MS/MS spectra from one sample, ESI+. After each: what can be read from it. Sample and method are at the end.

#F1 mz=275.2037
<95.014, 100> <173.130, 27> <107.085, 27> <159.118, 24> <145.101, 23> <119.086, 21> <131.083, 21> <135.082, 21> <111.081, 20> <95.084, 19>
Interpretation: Best ion formula, uncertain: C18H27O2+. RT 12.5 min.
Peak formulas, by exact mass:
  145.101: C11H13+
  119.086: C9H11+
  111.081: C7H11O+
  107.085: C8H11+
  95.014: C5H3O2+
Chance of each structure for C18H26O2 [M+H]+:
  CC12CCC3C4=CC(=O)CCC4CCC3C1CCC2O, p=0.09
  Nandrolone, CC12CCC3C4CCC(=O)C=C4CCC3C1CCC2O, p=0.07
  not listed, p=0.84

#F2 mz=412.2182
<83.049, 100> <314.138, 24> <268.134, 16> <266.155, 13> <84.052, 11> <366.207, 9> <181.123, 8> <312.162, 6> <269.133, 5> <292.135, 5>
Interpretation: Best ion formula, uncertain: C24H30NO5+. RT 12.0 min.
Peak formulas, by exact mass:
  366.207: C23H28NO3+ (CH2O2 lost)
  314.138: C18H20NO4+ (C6H10O lost)
  292.135: C19H18NO2+
  269.133: C21H17+
  268.134: C17H18NO2+
  266.155: C18H20NO+
  181.123: C11H17O2+
  83.049: C5H7O+

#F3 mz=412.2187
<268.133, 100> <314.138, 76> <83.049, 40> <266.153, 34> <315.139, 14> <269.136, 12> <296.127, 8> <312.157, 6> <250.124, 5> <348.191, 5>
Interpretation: Best ion formula, uncertain: C24H30NO5+. RT 12.2 min.
Peak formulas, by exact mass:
  314.138: C18H20NO4+ (C6H10O lost)
  312.157: C19H22NO3+
  296.127: C18H18NO3+
  268.133: C17H18NO2+
  266.153: C18H20NO+
  250.124: C17H16NO+
  83.049: C5H7O+

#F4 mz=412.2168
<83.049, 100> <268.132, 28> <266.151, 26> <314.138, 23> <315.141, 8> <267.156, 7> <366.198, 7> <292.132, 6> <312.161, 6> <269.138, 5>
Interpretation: Best ion formula, uncertain: C24H30NO5+. RT 11.9 min.
Peak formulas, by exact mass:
  314.138: C18H20NO4+ (C6H10O lost)
  312.161: C19H22NO3+
  292.132: C19H18NO2+
  268.132: C17H18NO2+
  266.151: C18H20NO+
  83.049: C5H7O+

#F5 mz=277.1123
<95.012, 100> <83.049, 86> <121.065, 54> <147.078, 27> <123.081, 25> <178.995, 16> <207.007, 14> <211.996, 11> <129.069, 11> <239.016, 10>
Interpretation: Tentative formulas, best first: C13H17N4OS+ (score 0.14, explains 58%). Small ions: 123.081 C8H11O+. RT 12.9 min.

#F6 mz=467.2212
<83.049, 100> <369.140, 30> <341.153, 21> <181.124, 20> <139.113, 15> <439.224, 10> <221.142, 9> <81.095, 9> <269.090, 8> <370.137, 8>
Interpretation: Neutral losses: CO to 439.224. RT 12.1 min.

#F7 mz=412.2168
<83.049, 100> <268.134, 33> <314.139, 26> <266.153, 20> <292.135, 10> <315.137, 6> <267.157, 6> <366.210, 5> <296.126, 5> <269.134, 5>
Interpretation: Best ion formula, uncertain: C24H30NO5+. RT 11.9 min.
Peak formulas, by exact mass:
  315.137: C22H19O2+ (C2H11NO3 lost)
  314.139: C18H20NO4+ (C6H10O lost)
  296.126: C18H18NO3+
  292.135: C19H18NO2+
  269.134: C21H17+
  268.134: C17H18NO2+
  266.153: C18H20NO+
  83.049: C5H7O+

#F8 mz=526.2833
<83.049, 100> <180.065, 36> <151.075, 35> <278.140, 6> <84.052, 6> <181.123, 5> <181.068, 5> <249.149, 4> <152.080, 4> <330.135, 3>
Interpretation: Tentative formulas, best first: C22H44N3O9S+ (score 0.09, explains 95%). RT 13.9 min.

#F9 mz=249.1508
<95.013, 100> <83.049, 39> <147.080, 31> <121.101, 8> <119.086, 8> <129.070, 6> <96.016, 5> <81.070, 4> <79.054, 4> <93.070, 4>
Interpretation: C15H21O3+; most likely C15H20O3 as [M+H]+. No structure assigned. RT 12.9 min.
Peak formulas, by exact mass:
  147.080: C10H11O+
  129.070: C10H9+
  121.101: C9H13+
  119.086: C9H11+
  95.013: C5H3O2+
  83.049: C5H7O+
  81.070: C6H9+
Chance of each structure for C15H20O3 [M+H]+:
  Dehydrongaione, CC(C)=CC(=O)CC1(C)CCC(c2ccoc2)O1, p=0.15
  1-(furan-3-yl)-4,8-dimethylnon-7-ene-1,6-dione, CC(C)=CC(=O)CC(C)CCC(=O)c1ccoc1, p=0.15
  CC(C)=CC(=O)C1C(C)CCC1(O)c1ccoc1, p=0.05
  not listed, p=0.65

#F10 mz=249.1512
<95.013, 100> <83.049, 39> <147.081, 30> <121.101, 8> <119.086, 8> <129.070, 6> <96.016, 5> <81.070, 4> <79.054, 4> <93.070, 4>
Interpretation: C15H21O3+; most likely C15H20O3 as [M+H]+. No structure assigned. RT 12.9 min.
Peak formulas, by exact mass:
  147.081: C10H11O+
  129.070: C10H9+
  121.101: C9H13+
  119.086: C9H11+
  95.013: C5H3O2+
  83.049: C5H7O+
  81.070: C6H9+
  79.054: C6H7+
Chance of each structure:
  1-(furan-3-yl)-4,8-dimethylnon-7-ene-1,6-dione, CC(C)=CC(=O)CC(C)CCC(=O)c1ccoc1 as [M+H]+, p=0.32
  Athanagrandione, CC(C)CC(=O)CC(C)(O)CCC(=O)c1ccoc1 as [M+H-H2O]+, p=0.17
  not listed, p=0.51

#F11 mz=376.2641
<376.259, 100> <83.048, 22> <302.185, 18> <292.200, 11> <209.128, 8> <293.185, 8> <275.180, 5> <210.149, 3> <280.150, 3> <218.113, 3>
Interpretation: [M+H]+ of C21H33N3O3, probably CC(C)(C)C(=O)Nc1cc(NC(=O)C(C)(C)C)cc(NC(=O)C(C)(C)C)c1. This scan alone may not settle the call. RT 12.7 min.
Peak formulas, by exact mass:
  376.259: precursor
  302.185: C17H24N3O2+ (C4H10O lost)
  293.185: C16H25N2O3+ (C5H9N lost)
  292.200: C16H26N3O2+ (*Nc1cc(NC(=O)C(C)(C)C)cc(NC(=O)C(C)(C)C)c1)
  210.149: C12H20NO2+
  209.128: C11H17N2O2+
  83.048: C5H7O+
Chance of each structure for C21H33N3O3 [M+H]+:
  CC(C)(C)C(=O)Nc1cc(NC(=O)C(C)(C)C)cc(NC(=O)C(C)(C)C)c1, p=0.70
  not listed, p=0.30

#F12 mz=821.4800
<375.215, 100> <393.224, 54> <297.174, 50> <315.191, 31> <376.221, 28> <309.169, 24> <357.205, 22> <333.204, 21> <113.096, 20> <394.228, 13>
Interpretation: Best ion formula, uncertain: C44H69O14+. RT 13.2 min.
Peak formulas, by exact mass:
  393.224: C22H33O6+
  375.215: C22H31O5+
  357.205: C22H29O4+
  333.204: C20H29O4+
  309.169: C17H25O5+
  113.096: C7H13O+
Chance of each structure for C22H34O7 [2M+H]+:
  Forskolin, C=CC1(C)CC(=O)C2(O)C(C)(O1)C(OC(C)=O)C(O)C1C(C)(C)CCC(O)C12C, p=0.30
  Isoforskolin, C=CC1(C)CC(=O)C2(O)C(C)(O1)C(O)C(OC(C)=O)C1C(C)(C)CCC(O)C12C, p=0.11
  C=CC1(C)CC(=O)C2(O1)C(C)(O)C(OC(C)=O)C(O)C1C(C)(C)CCC(O)C12C, p=0.03
  not listed, p=0.56

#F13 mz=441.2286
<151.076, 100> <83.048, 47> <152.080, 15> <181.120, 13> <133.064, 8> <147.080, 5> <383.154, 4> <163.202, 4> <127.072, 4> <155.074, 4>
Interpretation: [M+Na]+ of C24H34O6; best candidate, uncertain: COCC(Cc1ccc(OC)c(OC)c1)C(COC)Cc1ccc(OC)c(OC)c1. RT 13.6 min.
Peak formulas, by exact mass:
  151.076: C9H11O2+
  147.080: C10H11O+
  133.064: C9H9O+
  127.072: C5H12NaO2+
Chance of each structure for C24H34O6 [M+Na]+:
  COCC(Cc1ccc(OC)c(OC)c1)C(COC)Cc1ccc(OC)c(OC)c1, p=0.56
  not listed, p=0.44

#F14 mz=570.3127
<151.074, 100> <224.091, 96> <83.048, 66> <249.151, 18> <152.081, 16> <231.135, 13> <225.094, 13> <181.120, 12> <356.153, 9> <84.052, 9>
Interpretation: Unknown. RT 13.7 min.

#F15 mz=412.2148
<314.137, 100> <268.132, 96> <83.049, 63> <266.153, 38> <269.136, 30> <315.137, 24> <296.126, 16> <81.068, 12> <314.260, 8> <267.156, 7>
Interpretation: Best ion formula, uncertain: C24H30NO5+. RT 12.2 min.
Peak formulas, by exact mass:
  315.137: C22H19O2+ (C2H11NO3 lost)
  314.137: C18H20NO4+ (C6H10O lost)
  296.126: C18H18NO3+
  268.132: C17H18NO2+
  266.153: C18H20NO+
  83.049: C5H7O+
  81.068: C6H9+

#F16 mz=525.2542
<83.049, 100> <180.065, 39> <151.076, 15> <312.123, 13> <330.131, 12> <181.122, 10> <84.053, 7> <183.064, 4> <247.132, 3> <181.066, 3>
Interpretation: Tentative formulas, best first: C29H38N2O5P+ (score 0.33, explains 95%). RT 13.6 min.

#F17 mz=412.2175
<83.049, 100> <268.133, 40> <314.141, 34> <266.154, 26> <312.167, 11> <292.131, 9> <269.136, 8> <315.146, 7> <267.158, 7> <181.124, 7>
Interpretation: Best ion formula, uncertain: C24H30NO5+. RT 11.9 min.
Peak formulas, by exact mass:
  314.141: C18H20NO4+ (C6H10O lost)
  292.131: C19H18NO2+
  268.133: C17H18NO2+
  266.154: C18H20NO+
  83.049: C5H7O+

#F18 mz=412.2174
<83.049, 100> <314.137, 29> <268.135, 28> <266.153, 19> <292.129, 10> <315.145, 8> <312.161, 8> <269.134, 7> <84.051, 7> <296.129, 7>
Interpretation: Best ion formula, uncertain: C24H30NO5+. RT 11.9 min.
Peak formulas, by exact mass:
  314.137: C18H20NO4+ (C6H10O lost)
  312.161: C19H22NO3+
  296.129: C18H18NO3+
  269.134: C21H17+
  268.135: C17H18NO2+
  266.153: C18H20NO+
  83.049: C5H7O+

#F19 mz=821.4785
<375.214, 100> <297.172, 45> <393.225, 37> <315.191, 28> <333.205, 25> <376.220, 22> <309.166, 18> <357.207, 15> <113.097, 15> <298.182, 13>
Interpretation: Best ion formula, uncertain: C44H69O14+. RT 13.2 min.
Peak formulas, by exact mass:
  393.225: C22H33O6+
  375.214: C22H31O5+
  357.207: C22H29O4+
  333.205: C20H29O4+
  309.166: C17H25O5+
  113.097: C7H13O+
Chance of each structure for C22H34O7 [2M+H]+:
  Forskolin, C=CC1(C)CC(=O)C2(O)C(C)(O1)C(OC(C)=O)C(O)C1C(C)(C)CCC(O)C12C, p=0.30
  Isoforskolin, C=CC1(C)CC(=O)C2(O)C(C)(O1)C(O)C(OC(C)=O)C1C(C)(C)CCC(O)C12C, p=0.11
  C=CC1(C)CC(=O)C2(O1)C(C)(O)C(OC(C)=O)C(O)C1C(C)(C)CCC(O)C12C, p=0.03
  not listed, p=0.56

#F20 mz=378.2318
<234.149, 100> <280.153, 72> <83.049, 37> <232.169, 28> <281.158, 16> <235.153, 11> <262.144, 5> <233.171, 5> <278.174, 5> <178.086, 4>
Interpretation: Tentative formulas, best first: C21H32NO5+ (score 0.28, explains 82%). Neutral losses: C6H10O4 to 232.169. RT 12.3 min.

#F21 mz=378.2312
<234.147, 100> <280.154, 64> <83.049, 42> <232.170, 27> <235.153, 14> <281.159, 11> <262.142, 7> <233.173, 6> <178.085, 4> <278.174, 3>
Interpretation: Tentative formulas, best first: C21H32NO5+ (score 0.46, explains 90%). Neutral losses: C6H10O4 to 232.170. RT 12.3 min.

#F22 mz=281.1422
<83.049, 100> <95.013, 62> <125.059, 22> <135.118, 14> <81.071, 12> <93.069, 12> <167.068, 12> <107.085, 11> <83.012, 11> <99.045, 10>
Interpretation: C15H21O5+; most likely C15H20O5 as [M+H]+. No structure assigned. RT 12.2 min.
Peak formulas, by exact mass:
  167.068: C9H11O3+
  135.118: C10H15+
  125.059: C7H9O2+
  107.085: C8H11+
  99.045: C5H7O2+
  95.013: C5H3O2+
  93.069: C7H9+
  83.049: C5H7O+
  83.012: C4H3O2+
  81.071: C6H9+

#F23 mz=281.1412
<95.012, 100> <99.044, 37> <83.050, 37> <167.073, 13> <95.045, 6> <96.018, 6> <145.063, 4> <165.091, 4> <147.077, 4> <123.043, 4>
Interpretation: C15H21O5+; most likely C15H20O5 as [M+H]+. No structure assigned. RT 13.0 min.
Peak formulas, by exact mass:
  165.091: C10H13O2+
  145.063: C10H9O+
  99.044: C5H7O2+
  95.012: C5H3O2+
  83.050: C5H7O+

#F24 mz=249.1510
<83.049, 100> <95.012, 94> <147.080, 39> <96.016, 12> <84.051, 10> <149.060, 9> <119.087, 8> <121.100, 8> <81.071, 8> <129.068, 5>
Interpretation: C15H21O3+; most likely C15H20O3 as [M+H]+. No structure assigned. RT 12.8 min.
Peak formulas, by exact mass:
  149.060: C9H9O2+
  147.080: C10H11O+
  129.068: C10H9+
  121.100: C9H13+
  95.012: C5H3O2+
  83.049: C5H7O+
  81.071: C6H9+
Chance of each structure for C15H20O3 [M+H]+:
  Dehydrongaione, CC(C)=CC(=O)CC1(C)CCC(c2ccoc2)O1, p=0.15
  1-(furan-3-yl)-4,8-dimethylnon-7-ene-1,6-dione, CC(C)=CC(=O)CC(C)CCC(=O)c1ccoc1, p=0.15
  CC(C)=CC(=O)C1C(C)CCC1(O)c1ccoc1, p=0.05
  not listed, p=0.65

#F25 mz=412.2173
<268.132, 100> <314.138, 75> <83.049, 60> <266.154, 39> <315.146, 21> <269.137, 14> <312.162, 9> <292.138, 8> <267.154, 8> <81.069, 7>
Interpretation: Best ion formula, uncertain: C24H30NO5+. RT 12.2 min.
Peak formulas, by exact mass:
  314.138: C18H20NO4+ (C6H10O lost)
  268.132: C17H18NO2+
  266.154: C18H20NO+
  83.049: C5H7O+
  81.069: C6H9+

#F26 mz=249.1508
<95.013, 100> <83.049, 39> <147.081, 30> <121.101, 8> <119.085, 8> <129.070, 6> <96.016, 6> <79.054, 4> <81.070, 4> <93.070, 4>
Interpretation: C15H21O3+; most likely C15H20O3 as [M+H]+. No structure assigned. RT 12.9 min.
Peak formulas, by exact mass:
  147.081: C10H11O+
  129.070: C10H9+
  121.101: C9H13+
  119.085: C9H11+
  95.013: C5H3O2+
  83.049: C5H7O+
  79.054: C6H7+
Chance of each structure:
  1-(furan-3-yl)-4,8-dimethylnon-7-ene-1,6-dione, CC(C)=CC(=O)CC(C)CCC(=O)c1ccoc1 as [M+H]+, p=0.32
  Athanagrandione, CC(C)CC(=O)CC(C)(O)CCC(=O)c1ccoc1 as [M+H-H2O]+, p=0.17
  not listed, p=0.51

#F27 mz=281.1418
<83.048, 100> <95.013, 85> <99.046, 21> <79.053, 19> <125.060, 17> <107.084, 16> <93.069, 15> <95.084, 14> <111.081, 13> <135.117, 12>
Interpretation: C15H21O5+; most likely C15H20O5 as [M+H]+. No structure assigned. RT 12.3 min.
Peak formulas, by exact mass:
  135.117: C10H15+
  125.060: C7H9O2+
  111.081: C7H11O+
  107.084: C8H11+
  95.084: C7H11+
  95.013: C5H3O2+
  93.069: C7H9+
  83.048: C5H7O+
  79.053: C6H7+

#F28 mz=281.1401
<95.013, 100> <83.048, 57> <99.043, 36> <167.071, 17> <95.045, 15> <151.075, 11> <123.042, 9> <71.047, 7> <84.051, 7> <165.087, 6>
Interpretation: C15H21O5+; most likely C15H20O5 as [M+H]+. No structure assigned. RT 13.1 min.
Peak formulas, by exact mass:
  167.071: C9H11O3+
  151.075: C9H11O2+
  99.043: C5H7O2+
  95.013: C5H3O2+
  83.048: C5H7O+

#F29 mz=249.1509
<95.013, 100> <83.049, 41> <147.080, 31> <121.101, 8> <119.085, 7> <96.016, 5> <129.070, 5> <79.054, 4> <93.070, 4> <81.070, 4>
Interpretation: C15H21O3+; most likely C15H20O3 as [M+H]+. No structure assigned. RT 12.8 min.
Peak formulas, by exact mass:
  147.080: C10H11O+
  129.070: C10H9+
  121.101: C9H13+
  119.085: C9H11+
  95.013: C5H3O2+
  83.049: C5H7O+
  79.054: C6H7+
Chance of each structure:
  1-(furan-3-yl)-4,8-dimethylnon-7-ene-1,6-dione, CC(C)=CC(=O)CC(C)CCC(=O)c1ccoc1 as [M+H]+, p=0.32
  Athanagrandione, CC(C)CC(=O)CC(C)(O)CCC(=O)c1ccoc1 as [M+H-H2O]+, p=0.17
  not listed, p=0.51

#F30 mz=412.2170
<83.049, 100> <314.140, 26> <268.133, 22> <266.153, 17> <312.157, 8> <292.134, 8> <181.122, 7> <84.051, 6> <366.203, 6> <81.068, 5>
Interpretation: Best ion formula, uncertain: C24H30NO5+. RT 11.9 min.
Peak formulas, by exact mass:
  366.203: C23H28NO3+ (CH2O2 lost)
  314.140: C18H20NO4+ (C6H10O lost)
  312.157: C19H22NO3+
  292.134: C19H18NO2+
  268.133: C17H18NO2+
  266.153: C18H20NO+
  181.122: C11H17O2+
  83.049: C5H7O+

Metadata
The study covers: Myoporeae, Eremophila, Bontia daphnoides, Myoporum
Instrument: micrOTOF-Q II
This injection: material: leaf extract
Data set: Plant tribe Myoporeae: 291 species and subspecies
